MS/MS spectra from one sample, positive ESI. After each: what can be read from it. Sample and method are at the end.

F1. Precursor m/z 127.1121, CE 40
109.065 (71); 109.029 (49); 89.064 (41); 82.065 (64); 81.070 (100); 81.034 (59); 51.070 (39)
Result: Best ion formula, uncertain: C8H15O+. The spectrum may be mixed. Retention time: 10.8 min.

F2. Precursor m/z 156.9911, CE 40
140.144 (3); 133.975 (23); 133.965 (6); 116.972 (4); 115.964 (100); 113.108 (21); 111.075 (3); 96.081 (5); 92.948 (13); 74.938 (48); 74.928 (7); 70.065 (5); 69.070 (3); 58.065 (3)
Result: Likely inorganic or metal-containing ion. Estimated probability 0.80. Retention time: 10.8 min.

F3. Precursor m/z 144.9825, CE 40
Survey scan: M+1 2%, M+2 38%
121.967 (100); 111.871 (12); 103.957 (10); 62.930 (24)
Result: Likely inorganic or metal-containing ion. Estimated probability 0.65. Retention time: 10.8 min.

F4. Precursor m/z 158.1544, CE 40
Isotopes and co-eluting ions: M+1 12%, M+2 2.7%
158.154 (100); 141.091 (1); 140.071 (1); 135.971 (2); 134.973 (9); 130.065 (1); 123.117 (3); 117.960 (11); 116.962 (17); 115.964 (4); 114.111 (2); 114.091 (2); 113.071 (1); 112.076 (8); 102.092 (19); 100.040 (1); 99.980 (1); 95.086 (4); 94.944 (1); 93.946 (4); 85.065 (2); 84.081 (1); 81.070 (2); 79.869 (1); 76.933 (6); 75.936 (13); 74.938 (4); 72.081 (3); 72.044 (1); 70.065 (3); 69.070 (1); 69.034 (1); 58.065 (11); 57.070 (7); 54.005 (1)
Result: Best ion formula, uncertain: C9H20NO+. Retention time: 10.8 min.

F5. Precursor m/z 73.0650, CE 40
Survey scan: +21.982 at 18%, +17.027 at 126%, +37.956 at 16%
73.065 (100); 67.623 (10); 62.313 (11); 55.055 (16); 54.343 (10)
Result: Composition C4H9O+; not identified further. This scan alone may not settle the call. Retention time: 10.8 min.

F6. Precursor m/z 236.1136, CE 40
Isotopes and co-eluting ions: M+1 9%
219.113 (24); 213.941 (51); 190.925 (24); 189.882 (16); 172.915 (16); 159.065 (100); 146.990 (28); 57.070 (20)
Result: Tentatively triacetin, CC(=O)OCC(COC(C)=O)OC(C)=O (C9H14O6, [M+NH4]+). Retention time: 10.8 min.

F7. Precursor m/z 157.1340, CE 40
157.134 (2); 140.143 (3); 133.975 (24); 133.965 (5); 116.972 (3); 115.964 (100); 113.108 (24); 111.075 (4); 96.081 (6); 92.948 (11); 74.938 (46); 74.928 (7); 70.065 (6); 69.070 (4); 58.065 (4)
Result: Composition C8H17N2O+; not identified further. This ion alone may not settle the call. Some main peaks are unassigned, so the spectrum may be mixed. The spectrum may be mixed. Retention time: 10.8 min.

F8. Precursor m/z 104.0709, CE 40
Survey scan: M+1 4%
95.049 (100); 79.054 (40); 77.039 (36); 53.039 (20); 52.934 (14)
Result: Best ion formula, uncertain: C4H10NO2+. Some main peaks are unassigned, so the spectrum may be mixed. Retention time: 10.8 min.

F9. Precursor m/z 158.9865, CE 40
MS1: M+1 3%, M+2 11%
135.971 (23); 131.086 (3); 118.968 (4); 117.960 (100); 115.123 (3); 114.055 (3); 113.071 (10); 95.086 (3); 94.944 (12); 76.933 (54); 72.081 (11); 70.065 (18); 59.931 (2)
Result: Likely inorganic or metal-containing ion. Estimated probability 0.80. Retention time: 10.8 min.

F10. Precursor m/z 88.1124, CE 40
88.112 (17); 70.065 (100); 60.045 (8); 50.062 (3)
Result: Best ion formula, uncertain: C5H14N+. The spectrum may be mixed. Retention time: 10.8 min.

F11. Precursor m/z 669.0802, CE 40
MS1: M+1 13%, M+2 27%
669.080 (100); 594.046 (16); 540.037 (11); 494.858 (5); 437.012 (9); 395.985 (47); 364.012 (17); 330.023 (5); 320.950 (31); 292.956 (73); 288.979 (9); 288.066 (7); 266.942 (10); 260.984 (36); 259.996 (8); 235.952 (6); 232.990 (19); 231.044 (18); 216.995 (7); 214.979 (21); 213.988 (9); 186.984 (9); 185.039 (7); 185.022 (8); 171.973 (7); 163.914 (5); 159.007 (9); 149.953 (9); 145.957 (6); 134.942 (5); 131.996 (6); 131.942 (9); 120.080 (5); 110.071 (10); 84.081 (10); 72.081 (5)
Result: Mass differences fit C5H7NO3 to 540.037. Small ions: 110.071 C5H8N3+, 84.081 C5H10N+, 72.081 C4H10N+. Retention time: 10.8 min.

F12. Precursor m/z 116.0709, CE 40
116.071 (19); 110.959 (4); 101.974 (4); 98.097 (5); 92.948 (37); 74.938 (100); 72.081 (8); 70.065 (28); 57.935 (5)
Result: Composition C5H10NO2+; not identified further. Some main peaks are unassigned, so the spectrum may be mixed. The spectrum may be mixed. Retention time: 10.8 min.

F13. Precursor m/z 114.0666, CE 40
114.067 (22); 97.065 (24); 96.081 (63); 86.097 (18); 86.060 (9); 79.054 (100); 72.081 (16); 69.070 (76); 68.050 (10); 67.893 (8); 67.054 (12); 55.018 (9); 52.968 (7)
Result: Composition C4H8N3O+; not identified further. This scan alone may not settle the call. The spectrum may be mixed. Retention time: 10.8 min.

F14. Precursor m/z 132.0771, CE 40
132.077 (77) = C4H10N3O2+ precursor; 90.055 (100) = C3H8NO2+; 88.076 (55); 69.909 (21)
Result: Likely formula C4H9N3O2 ([M+H]+, ion C4H10N3O2+). Likely class: Carboxylic acids and derivatives. Estimated probability 0.85. The spectrum may be mixed. Retention time: 10.8 min.
Candidates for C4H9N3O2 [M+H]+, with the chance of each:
- Creatine, CN(CC(=O)O)C(=N)N (36%)
- 2-carbamimidamidopropanoic acid, CC(NC(=N)N)C(=O)O (4%)
- other (60%)

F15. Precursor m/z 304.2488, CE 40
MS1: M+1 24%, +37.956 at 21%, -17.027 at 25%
286.151 (8); 250.176 (7); 199.169 (30) = C12H23O2+; 175.119 (24); 148.061 (29); 130.050 (16); 111.117 (100) = C8H15+; 102.055 (9); 91.055 (14) = C7H7+; 88.039 (20); 84.044 (22); 70.065 (19); 69.070 (54) = C5H9+; 59.939 (7); 55.055 (14) = C4H7+
Result: Composition C16H34NO4+; not identified further. This scan alone may not settle the call. Estimated probability 0.97. Retention time: 10.9 min.

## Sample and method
MS platform: Thermo Q Exactive HF-X Orbitrap
This injection: run type: pooled QC; method: positive ion data-dependent MS/MS; chromatography: HILIC; SeQuant ZIC- pHILIC (150 x 2.1mm,5um); material: Blood (serum)
Dataset: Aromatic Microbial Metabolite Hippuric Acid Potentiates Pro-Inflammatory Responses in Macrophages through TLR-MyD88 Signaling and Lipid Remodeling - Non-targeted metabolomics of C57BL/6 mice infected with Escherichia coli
